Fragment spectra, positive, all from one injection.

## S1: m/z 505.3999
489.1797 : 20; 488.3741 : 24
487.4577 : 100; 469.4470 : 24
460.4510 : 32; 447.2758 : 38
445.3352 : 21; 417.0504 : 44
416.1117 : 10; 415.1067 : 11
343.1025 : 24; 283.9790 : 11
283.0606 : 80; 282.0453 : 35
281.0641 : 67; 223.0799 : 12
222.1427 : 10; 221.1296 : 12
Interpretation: Likely siloxane background ion. This scan alone may not settle the call. RT = 61.4 min

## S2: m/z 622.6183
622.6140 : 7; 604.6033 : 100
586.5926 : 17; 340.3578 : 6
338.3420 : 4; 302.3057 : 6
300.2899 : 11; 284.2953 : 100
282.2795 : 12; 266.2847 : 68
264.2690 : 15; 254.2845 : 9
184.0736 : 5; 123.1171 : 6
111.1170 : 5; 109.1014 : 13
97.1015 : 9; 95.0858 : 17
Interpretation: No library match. Formula: undetermined. By mass alone: 123.1171 C9H15+, 111.1170 C8H15+, 109.1014 C8H13+, 97.1015 C7H13+, 95.0858 C7H11+. RT = 61.7 min

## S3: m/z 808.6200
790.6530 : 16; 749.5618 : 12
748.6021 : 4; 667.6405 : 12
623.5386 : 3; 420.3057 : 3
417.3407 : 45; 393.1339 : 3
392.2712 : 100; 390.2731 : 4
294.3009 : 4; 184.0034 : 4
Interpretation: Tentative composition C47H87NO7P+. RT = 62.1 min.
Fragment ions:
m/z 417.3407 C30H43N+•
m/z 667.6405 C46H83O2+
m/z 748.6021 C45H83NO5P+ (C2H4O2 lost)

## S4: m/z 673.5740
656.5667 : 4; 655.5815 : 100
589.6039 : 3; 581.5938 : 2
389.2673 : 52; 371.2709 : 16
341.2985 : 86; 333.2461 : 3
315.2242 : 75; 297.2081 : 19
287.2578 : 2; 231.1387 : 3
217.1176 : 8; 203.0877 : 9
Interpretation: Composition C43H77O5+; not identified further. This scan alone may not settle the call. Some main peaks are unassigned, so the spectrum may be mixed. RT = 62.4 min

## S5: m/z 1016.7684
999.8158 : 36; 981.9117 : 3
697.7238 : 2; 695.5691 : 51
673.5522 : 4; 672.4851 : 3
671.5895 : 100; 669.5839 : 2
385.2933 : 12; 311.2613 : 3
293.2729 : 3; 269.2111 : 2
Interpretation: Composition C67H102NO6+; not identified further. This scan alone may not settle the call. RT = 67.5 min

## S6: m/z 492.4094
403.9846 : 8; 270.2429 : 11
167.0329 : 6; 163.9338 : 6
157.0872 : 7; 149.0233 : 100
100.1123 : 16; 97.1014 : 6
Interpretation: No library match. Formula: undetermined. By mass alone: 100.1123 C6H14N+, 97.1014 C7H13+. RT = 67.6 min

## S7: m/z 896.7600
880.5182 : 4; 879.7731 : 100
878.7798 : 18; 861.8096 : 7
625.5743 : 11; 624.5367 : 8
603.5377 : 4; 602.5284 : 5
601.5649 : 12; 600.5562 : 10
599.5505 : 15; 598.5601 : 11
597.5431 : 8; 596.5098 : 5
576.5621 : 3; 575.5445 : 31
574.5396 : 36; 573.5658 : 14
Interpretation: Tentative composition C57H100NO6+. What was isolated is the M+2 isotope of that ion. RT = 68.4 min

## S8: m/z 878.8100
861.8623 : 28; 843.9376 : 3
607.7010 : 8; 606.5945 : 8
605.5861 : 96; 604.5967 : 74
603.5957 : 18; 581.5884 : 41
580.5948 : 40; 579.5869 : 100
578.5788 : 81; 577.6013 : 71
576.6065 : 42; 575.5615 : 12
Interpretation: Tentative composition C55H106NO6+. What was isolated is the M+2 isotope of that ion. RT = 71.3 min

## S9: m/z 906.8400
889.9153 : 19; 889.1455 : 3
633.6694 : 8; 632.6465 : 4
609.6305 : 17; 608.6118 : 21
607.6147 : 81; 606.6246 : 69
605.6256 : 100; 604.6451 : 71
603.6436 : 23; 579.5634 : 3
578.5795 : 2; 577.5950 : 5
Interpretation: Tentative composition C57H110NO6+. What was isolated is the M+2 isotope of that ion. RT = 72.0 min

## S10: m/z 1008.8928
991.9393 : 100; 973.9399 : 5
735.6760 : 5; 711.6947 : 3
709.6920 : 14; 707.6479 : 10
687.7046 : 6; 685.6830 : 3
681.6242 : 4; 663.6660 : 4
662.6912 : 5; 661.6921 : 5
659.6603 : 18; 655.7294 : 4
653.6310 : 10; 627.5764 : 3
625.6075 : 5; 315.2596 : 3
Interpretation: Tentative composition C65H118NO6+. This scan alone may not settle the call. Some main peaks are unassigned, so the spectrum may be mixed. RT = 72.1 min

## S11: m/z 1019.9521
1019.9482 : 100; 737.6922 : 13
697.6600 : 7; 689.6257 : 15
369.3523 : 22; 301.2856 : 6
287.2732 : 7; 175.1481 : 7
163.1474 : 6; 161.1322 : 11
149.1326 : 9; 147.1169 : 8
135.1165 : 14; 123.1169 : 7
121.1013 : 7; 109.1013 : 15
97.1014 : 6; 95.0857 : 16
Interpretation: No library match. Formula: undetermined. By mass alone: 163.1474 C12H19+, 161.1322 C12H17+, 149.1326 C11H17+, 147.1169 C11H15+, 135.1165 C10H15+, 123.1169 C9H15+, 121.1013 C9H13+, 109.1013 C8H13+, 97.1014 C7H13+, 95.0857 C7H11+. RT = 73.0 min

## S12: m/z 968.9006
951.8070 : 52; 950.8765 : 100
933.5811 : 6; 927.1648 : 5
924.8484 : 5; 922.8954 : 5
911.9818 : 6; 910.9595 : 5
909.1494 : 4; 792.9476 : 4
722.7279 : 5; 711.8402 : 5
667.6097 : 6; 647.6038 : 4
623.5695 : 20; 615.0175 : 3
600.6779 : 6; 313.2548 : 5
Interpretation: Tentative composition C63H118NO5+. RT = 73.3 min

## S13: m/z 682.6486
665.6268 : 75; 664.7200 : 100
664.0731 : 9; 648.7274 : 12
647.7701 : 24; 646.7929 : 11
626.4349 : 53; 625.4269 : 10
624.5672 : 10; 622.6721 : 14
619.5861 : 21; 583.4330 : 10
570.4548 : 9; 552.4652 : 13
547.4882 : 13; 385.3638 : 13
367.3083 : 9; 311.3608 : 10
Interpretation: Tentative composition C46H84NO2+. RT = 73.6 min

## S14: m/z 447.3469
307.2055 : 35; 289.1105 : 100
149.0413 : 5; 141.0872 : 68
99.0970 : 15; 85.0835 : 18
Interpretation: Tentative composition C28H47O4+. Some main peaks are unassigned, so the spectrum may be mixed. RT = 74.0 min

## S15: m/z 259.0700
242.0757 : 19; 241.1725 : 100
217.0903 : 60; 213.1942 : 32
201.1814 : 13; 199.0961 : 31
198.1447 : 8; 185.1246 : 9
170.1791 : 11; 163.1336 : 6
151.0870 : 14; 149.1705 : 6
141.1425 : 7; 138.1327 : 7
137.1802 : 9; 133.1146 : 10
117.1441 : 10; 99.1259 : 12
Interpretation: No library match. Formula: undetermined. By mass alone: 151.0870 C8H11N2O+. RT = 78.6 min

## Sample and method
Organism: Mus musculus
MS platform: LTQ Orbitrap Velos
Preparation in this study: MPLEx chloroform/methanol extraction of homogenized lung; lipid (organic) phase analyzed by LC-MS/MS on LTQ Orbitrap Velos, positive mode.
Material: lung
Time: 7 days
Method: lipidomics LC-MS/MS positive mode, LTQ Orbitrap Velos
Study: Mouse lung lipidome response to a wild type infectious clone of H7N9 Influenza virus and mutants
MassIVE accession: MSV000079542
